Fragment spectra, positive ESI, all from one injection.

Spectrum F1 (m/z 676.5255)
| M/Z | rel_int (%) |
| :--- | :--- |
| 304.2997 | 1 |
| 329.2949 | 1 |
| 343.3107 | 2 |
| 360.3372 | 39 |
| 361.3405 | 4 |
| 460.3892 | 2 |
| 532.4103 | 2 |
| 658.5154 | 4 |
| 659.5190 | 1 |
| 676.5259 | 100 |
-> Candidate ion formulas, none certain: C39H70N3O6+ 0.78. Top candidate: [M+H]+ of C39H69N3O6. Under C39H70N3O6+: main product ions: 658.5154 C39H68N3O5+, 532.4103 C31H54N3O4+, 460.3892 C28H50N3O2+, 360.3372 C23H42N3+, 343.3107 C23H39N2+. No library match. Retention time: 386 s.

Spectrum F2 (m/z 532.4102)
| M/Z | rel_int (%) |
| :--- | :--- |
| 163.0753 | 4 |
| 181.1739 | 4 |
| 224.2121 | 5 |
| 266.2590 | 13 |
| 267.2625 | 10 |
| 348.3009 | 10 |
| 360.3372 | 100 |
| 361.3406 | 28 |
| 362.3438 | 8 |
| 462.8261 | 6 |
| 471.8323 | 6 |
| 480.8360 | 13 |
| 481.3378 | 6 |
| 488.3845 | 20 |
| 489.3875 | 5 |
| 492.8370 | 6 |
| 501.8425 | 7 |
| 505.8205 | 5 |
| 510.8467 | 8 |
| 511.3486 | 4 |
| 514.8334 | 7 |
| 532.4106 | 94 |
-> Candidate ion formulas, none certain: C31H54N3O4+ 0.09. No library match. Retention time: 388 s.

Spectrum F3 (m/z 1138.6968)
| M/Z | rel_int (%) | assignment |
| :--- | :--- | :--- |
| 440.3636 | 100 |  |
| 441.3664 | 13 |  |
| 466.3795 | 8 | C30H48N3O+ |
| 738.5417 | 42 |  |
| 739.5442 | 8 |  |
| 944.6382 | 7 |  |
| 986.6470 | 8 |  |
| 1004.6555 | 11 |  |
| 1022.6677 | 29 |  |
| 1023.6696 | 9 |  |
| 1030.6359 | 8 |  |
| 1040.6788 | 13 |  |
| 1048.6458 | 10 |  |
| 1058.6899 | 9 | C56H97N3NaO14+ (loss of CH4O4) |
| 1066.6571 | 33 |  |
| 1067.6598 | 10 |  |
| 1076.7002 | 18 | C56H99N3NaO15+ (loss of CH2O3) |
| 1084.6667 | 13 |  |
| 1094.7107 | 10 | C56H101N3NaO16+ (loss of CO2) |
| 1102.6819 | 7 |  |
| 1120.6891 | 20 | C57H99N3NaO17+ (loss of H2O) |
| 1138.6989 | 18 | C57H101N3NaO18+ (precursor) |
-> Ion C57H101N3NaO18+, likely [M+Na]+ of C57H101N3O18; structure open. This scan alone may not settle the call. (p = 0.70). Retention time: 396 s.

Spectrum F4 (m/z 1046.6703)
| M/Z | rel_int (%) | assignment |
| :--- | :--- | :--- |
| 924.6465 | 3 |  |
| 942.6619 | 7 | C50H92N3O13+ |
| 943.6642 | 3 |  |
| 947.6738 | 3 | C50H95N2O14+ (loss of C3HNO3) |
| 948.6542 | 3 |  |
| 965.6587 | 5 |  |
| 966.6602 | 17 | C52H92N3O13+ (loss of CH4O4) |
| 967.6642 | 4 |  |
| 983.6641 | 12 |  |
| 984.6713 | 36 | C52H94N3O14+ (loss of CH2O3) |
| 985.6763 | 11 |  |
| 992.6552 | 3 | C51H94NO17+ (loss of C2H2N2) |
| 1001.6820 | 20 |  |
| 1002.6826 | 68 | C52H96N3O15+ (loss of CO2) |
| 1003.6851 | 19 |  |
| 1009.6508 | 6 |  |
| 1010.6508 | 18 | C53H92N3O15+ (loss of 2 H2O) |
| 1011.6512 | 6 |  |
| 1027.6567 | 12 | C53H93N3O16+• |
| 1028.6614 | 38 | C53H94N3O16+ (loss of H2O) |
| 1029.6664 | 11 |  |
| 1046.6721 | 100 | C53H96N3O17+ (precursor) |
-> Best ion formula, uncertain: C53H96N3O17+. This ion alone may not settle the call. (p = 0.51). Retention time: 403 s.

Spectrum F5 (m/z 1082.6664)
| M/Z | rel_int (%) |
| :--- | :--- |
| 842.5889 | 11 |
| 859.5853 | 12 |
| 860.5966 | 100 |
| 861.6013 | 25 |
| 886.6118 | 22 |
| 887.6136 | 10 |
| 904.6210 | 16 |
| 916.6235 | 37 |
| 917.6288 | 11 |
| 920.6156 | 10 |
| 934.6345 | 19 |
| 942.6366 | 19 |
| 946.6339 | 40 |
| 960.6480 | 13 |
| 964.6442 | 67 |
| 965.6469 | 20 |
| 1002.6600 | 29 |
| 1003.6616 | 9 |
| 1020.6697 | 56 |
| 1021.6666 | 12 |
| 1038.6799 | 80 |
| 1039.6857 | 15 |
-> Tentatively Niphithricin A, Copiamycin, CNC(=N)NCCCC=CCCCC(C)CC(C)C1OC(=O)C=CC(C)C(O)CC(O)C(C)C(O)CCC(C)C(O)CC2(O)OC(CC(OC(=O)CC(=O)O)CC(O)CC(O)C(C)C(O)C=CC1C)CC(O)C2O or a related isomer (C54H95N3O17, [M+Na]+). The selected precursor is its M+2 isotope peak. (p = 0.55). Retention time: 404 s.

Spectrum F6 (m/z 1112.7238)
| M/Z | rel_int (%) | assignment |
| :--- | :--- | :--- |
| 187.1114 | 2 | C13H15O+ |
| 282.2924 | 1 |  |
| 308.1441 | 1 |  |
| 312.3134 | 1 |  |
| 328.8459 | 2 |  |
| 367.4175 | 2 |  |
| 492.8417 | 1 |  |
| 698.9078 | 2 |  |
| 819.1241 | 2 |  |
| 950.9733 | 1 |  |
| 954.6614 | 4 |  |
| 972.6651 | 2 | C52H94NO15+ |
| 1076.6892 | 2 |  |
| 1094.7075 | 19 | C58H100N3O16+ (loss of H2O) |
| 1095.7089 | 8 |  |
| 1112.7196 | 100 | C58H102N3O17+ (precursor) |
-> Best ion formula, uncertain: C58H102N3O17+. This ion alone may not settle the call. (p = 0.61). Retention time: 406 s.

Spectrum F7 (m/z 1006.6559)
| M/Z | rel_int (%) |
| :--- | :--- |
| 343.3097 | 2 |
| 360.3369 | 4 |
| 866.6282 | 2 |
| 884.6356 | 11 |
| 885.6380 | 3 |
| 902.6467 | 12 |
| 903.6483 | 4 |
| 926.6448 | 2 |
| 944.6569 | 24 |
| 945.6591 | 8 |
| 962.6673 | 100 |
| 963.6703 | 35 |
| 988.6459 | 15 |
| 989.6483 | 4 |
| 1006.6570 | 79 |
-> Losses from the precursor: H2O to 988.6459, CO2 to 962.6673. Formula: undetermined. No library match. Retention time: 410 s.

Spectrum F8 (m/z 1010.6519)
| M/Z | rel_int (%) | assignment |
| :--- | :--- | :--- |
| 329.2960 | 3 |  |
| 346.3220 | 5 | C22H40N3+ |
| 852.6084 | 7 |  |
| 870.6194 | 70 |  |
| 871.6220 | 17 |  |
| 888.6313 | 10 | C50H86N3O10+ |
| 906.6426 | 15 | C50H88N3O11+ |
| 912.6278 | 8 |  |
| 930.6411 | 97 | C52H88N3O11+ (loss of CH4O4) |
| 931.6464 | 20 |  |
| 947.6651 | 4 |  |
| 948.6512 | 42 | C52H90N3O12+ (loss of CH2O3) |
| 949.6557 | 11 |  |
| 956.6170 | 3 |  |
| 965.6745 | 10 |  |
| 966.6624 | 78 | C52H92N3O13+ (loss of CO2) |
| 967.6653 | 16 |  |
| 974.6307 | 98 | C53H88N3O13+ (loss of 2 H2O) |
| 975.6340 | 26 |  |
| 992.6417 | 87 | C53H90N3O14+ (loss of H2O) |
| 993.6442 | 24 |  |
| 1010.6518 | 100 | C53H92N3O15+ (precursor) |
-> Best ion formula, uncertain: C53H92N3O15+. This ion alone may not settle the call. (p = 0.53). Retention time: 410 s.

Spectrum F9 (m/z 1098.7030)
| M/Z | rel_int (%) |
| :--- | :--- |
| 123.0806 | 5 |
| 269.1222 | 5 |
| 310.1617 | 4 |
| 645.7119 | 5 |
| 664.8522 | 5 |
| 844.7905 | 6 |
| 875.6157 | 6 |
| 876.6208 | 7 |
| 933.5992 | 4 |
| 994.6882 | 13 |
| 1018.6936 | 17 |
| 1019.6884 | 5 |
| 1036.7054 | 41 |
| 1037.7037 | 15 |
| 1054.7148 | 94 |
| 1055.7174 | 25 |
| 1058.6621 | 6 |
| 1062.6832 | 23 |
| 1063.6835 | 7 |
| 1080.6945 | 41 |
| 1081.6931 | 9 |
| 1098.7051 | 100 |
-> Losses from the precursor: H2O to 1080.6945, 2 H2O to 1062.6832, CO2 to 1054.7148. Fragments with one fitting formula: 123.0806 C8H11O+. Formula: undetermined. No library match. Retention time: 411 s.

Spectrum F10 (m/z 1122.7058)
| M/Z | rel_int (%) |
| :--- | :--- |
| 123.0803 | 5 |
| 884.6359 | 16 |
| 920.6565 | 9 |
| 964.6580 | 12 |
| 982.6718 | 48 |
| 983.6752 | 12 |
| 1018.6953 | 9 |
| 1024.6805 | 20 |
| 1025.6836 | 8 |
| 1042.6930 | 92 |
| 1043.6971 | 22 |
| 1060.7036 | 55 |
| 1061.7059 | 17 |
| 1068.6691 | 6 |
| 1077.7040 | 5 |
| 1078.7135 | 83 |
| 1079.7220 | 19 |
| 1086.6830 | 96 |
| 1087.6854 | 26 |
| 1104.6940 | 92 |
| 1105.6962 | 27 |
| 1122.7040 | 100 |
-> Losses from the precursor: H2O to 1104.6940, 2 H2O to 1086.6830, CO2 to 1078.7135. Formula: undetermined. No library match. Retention time: 412 s.

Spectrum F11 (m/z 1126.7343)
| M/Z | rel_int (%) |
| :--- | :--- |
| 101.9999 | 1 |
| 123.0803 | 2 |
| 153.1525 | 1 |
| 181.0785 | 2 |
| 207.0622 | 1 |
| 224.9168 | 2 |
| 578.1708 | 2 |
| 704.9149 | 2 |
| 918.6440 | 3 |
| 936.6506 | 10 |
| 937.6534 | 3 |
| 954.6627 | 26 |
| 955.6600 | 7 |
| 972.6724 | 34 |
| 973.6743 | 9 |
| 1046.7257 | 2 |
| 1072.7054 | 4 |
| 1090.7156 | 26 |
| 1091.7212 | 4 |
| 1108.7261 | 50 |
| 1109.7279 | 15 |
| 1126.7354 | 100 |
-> Best ion formula, uncertain: C59H102N3O17+. The selected precursor is its M+2 isotope peak. Retention time: 414 s.

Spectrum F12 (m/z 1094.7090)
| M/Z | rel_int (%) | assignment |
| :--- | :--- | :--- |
| 122.9121 | 2 |  |
| 123.0808 | 4 | C8H11O+ |
| 142.0947 | 2 |  |
| 176.8483 | 2 |  |
| 293.3322 | 2 |  |
| 322.3056 | 2 |  |
| 380.3986 | 2 | C24H50N3+ |
| 775.6589 | 2 |  |
| 797.3134 | 3 |  |
| 830.8802 | 2 |  |
| 872.5953 | 3 |  |
| 898.6115 | 2 |  |
| 929.6390 | 2 |  |
| 976.6446 | 5 | C53H90N3O13+ |
| 1032.6758 | 3 | C56H94N3O14+ (loss of C2H6O2) |
| 1050.6851 | 6 | C56H96N3O15+ (loss of C2H4O) |
| 1061.3472 | 2 |  |
| 1076.6982 | 21 | C58H98N3O15+ (loss of H2O) |
| 1077.7039 | 10 |  |
| 1094.7106 | 100 | C58H100N3O16+ (precursor) |
-> Best ion formula, uncertain: C58H100N3O16+. (p = 0.53). Retention time: 415 s.
Candidates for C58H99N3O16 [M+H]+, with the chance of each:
  25-malonyl demalonylazalomycin F5a monoester, CN=C(NC)NCCCC=CCCCC(C)C1OC(=O)C(C)=CC=CC(C)C(O)CC(O)C(C)C(O)CCC(C)C(O)CC2(O)OC(CC(O)CC(OC(=O)CC(C)=O)CC(O)CC(O)C(C)=CC=CC1C)CC(O)C2O, p=0.26
  something else, p=0.74

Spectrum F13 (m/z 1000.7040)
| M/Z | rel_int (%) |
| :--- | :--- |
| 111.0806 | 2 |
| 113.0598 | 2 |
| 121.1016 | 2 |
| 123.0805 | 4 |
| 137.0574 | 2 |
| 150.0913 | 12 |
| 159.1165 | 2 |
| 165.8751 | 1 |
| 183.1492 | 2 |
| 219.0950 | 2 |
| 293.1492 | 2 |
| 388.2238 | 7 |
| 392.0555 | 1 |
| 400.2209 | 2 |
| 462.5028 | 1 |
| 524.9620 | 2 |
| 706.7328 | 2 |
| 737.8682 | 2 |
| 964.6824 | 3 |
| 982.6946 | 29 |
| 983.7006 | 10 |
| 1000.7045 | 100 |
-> Losses from the precursor: H2O to 982.6946, 2 H2O to 964.6824. Fragments with one fitting formula: 159.1165 C12H15+, 123.0805 C8H11O+, 121.1016 C9H13+, 113.0598 C6H9O2+, 111.0806 C7H11O+. Formula: undetermined. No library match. Retention time: 416 s.

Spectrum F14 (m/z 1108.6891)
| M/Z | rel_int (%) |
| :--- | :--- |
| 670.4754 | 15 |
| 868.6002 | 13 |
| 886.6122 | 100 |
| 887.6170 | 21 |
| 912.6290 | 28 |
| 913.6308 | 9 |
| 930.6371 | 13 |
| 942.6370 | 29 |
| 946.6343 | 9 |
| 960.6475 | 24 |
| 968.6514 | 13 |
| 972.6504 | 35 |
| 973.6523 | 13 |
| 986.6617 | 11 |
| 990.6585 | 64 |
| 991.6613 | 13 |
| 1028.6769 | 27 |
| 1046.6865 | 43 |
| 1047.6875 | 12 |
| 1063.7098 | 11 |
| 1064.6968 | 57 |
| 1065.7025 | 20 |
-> Losses from the precursor: CO2 to 1064.6968. Formula: undetermined. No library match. Retention time: 417 s.

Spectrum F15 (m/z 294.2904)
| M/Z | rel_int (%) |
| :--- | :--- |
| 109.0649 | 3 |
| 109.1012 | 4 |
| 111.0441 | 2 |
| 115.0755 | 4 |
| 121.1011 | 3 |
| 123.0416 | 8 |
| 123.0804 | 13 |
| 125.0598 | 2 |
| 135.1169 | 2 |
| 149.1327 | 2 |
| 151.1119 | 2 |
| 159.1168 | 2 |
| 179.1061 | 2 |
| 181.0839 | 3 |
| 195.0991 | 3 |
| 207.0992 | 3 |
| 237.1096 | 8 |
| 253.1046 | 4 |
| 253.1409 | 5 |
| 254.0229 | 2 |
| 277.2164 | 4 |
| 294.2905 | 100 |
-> Fragments with one fitting formula: 149.1327 C11H17+, 135.1169 C10H15+, 121.1011 C9H13+, 109.1012 C8H13+. Formula: undetermined. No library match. Retention time: 419 s.

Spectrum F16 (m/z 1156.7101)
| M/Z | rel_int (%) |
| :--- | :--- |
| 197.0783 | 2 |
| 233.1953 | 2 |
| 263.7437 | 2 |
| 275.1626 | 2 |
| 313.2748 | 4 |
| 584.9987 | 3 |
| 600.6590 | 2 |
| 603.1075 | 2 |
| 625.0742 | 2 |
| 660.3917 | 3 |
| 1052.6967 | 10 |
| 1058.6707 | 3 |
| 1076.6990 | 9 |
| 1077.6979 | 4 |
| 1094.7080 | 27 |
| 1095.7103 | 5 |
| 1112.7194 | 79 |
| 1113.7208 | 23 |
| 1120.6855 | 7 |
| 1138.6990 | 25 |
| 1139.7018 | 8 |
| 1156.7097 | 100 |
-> Losses from the precursor: H2O to 1138.6990, CO2 to 1112.7194. Formula: undetermined. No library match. Retention time: 420 s.

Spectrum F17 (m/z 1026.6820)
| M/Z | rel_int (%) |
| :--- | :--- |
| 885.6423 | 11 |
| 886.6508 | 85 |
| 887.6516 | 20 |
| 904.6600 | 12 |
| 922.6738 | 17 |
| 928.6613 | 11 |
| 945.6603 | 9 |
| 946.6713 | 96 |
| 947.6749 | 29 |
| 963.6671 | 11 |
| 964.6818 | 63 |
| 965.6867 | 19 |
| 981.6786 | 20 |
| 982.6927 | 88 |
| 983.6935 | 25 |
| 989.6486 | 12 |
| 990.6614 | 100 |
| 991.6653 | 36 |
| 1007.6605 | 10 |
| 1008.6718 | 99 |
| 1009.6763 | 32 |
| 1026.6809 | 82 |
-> Losses from the precursor: H2O to 1008.6718, 2 H2O to 990.6614, CO2 to 982.6927. Formula: undetermined. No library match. Retention time: 420 s.

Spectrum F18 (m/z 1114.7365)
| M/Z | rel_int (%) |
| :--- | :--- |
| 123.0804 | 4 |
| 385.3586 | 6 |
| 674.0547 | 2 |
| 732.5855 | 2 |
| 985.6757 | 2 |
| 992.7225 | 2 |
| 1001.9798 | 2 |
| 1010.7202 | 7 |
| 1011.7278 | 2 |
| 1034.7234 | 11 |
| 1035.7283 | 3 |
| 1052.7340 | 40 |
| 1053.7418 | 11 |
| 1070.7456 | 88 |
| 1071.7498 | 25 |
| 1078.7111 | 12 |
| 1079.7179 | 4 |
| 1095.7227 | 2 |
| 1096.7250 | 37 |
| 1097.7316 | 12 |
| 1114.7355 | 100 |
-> Losses from the precursor: H2O to 1096.7250, 2 H2O to 1078.7111, CO2 to 1070.7456. Formula: undetermined. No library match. Retention time: 423 s.

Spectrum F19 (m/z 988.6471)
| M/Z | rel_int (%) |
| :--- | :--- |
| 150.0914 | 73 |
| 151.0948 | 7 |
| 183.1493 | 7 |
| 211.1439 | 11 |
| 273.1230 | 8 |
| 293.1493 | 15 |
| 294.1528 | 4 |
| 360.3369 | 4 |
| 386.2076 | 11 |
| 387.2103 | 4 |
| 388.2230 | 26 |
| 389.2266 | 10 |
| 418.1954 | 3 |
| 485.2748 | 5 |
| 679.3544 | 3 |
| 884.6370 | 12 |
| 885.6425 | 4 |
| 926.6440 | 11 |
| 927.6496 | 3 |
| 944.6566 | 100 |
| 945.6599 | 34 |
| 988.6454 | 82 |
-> Losses from the precursor: CO2 to 944.6566. Fragments with one fitting formula: 150.0914 C9H12NO+. Formula: undetermined. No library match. Retention time: 424 s.

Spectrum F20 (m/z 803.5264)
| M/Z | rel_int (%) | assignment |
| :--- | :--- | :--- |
| 102.0549 | 4 | C4H8NO2+ |
| 120.0655 | 10 | C4H10NO3+ |
| 125.0960 | 5 | C8H13O+ |
| 139.1116 | 5 | C9H15O+ |
| 180.1381 | 7 | C11H18NO+ |
| 194.1538 | 6 | C12H20NO+ |
| 198.1488 | 21 | C11H20NO2+ |
| 208.1332 | 3 |  |
| 212.1282 | 9 | C11H18NO3+ |
| 212.1644 | 31 | C12H22NO2+ |
| 216.1595 | 6 | C11H22NO3+ |
| 222.1487 | 4 | C13H20NO2+ |
| 226.1438 | 100 | C12H20NO3+ |
| 227.1474 | 5 |  |
| 230.1751 | 8 | C12H24NO3+ |
| 240.1594 | 98 | C13H22NO3+ |
| 241.1632 | 5 |  |
| 244.1543 | 31 | C12H22NO4+ |
| 258.1700 | 33 | C13H24NO4+ |
| 262.1650 | 7 | C12H24NO5+ |
| 276.1802 | 6 | C13H26NO5+ |
| 483.3060 | 5 | C25H43N2O7+ |
-> Best ion formula, uncertain: C41H75N2O13+. This ion alone may not settle the call. (p = 0.68). Retention time: 477 s.

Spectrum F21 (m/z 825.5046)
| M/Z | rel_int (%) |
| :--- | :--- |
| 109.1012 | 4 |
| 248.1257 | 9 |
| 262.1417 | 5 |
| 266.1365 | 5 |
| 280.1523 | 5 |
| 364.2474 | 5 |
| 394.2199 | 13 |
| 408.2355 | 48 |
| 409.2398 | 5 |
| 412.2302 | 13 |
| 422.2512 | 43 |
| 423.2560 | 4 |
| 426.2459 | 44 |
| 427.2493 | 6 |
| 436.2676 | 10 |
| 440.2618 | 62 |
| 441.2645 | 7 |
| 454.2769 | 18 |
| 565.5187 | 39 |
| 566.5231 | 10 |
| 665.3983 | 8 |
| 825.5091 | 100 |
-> Fragments with one fitting formula: 109.1012 C8H13+. Formula: undetermined. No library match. Retention time: 478 s.

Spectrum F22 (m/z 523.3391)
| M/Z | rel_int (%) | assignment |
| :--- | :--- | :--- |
| 101.0597 | 2 |  |
| 109.0647 | 2 |  |
| 109.1012 | 2 |  |
| 113.0596 | 3 |  |
| 115.0753 | 2 |  |
| 123.0416 | 3 |  |
| 123.0804 | 4 | C8H11O+ |
| 237.1103 | 2 |  |
| 381.2764 | 47 | C24H38NaO2+ |
| 382.2796 | 8 |  |
| 425.2663 | 32 |  |
| 426.2696 | 5 |  |
| 479.3497 | 97 | C30H48NaO3+ (loss of CO2) |
| 480.3530 | 20 |  |
| 523.3395 | 100 | C31H48NaO5+ (precursor) |
-> Best ion formula, uncertain: C31H48NaO5+. (p = 0.83). Retention time: 484 s.

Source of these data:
Source: Streptomyces sp.
Instrument: Q Exactive
Preparation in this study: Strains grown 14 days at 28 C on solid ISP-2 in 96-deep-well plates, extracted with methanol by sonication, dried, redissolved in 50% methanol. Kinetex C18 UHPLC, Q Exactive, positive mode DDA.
Time: 14 days
Method: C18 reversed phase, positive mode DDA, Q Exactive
Medium: ISP-2 agar
Material: culture extract
Extract: methanol
Project: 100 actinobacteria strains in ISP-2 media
